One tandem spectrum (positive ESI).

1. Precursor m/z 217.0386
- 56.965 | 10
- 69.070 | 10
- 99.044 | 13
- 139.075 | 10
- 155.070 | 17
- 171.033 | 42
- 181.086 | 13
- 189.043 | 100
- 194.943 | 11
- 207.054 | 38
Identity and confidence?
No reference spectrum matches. Formula: undetermined. Neutral losses: CO to 189.043, CH2O2 to 171.033. By mass alone: 69.070 C5H9+. Observed at 0.9 min.

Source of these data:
Source: Homo sapiens
MS platform: Q Exactive
Extract: ethanol-water (9:1)
Material: arm skin swab
Method: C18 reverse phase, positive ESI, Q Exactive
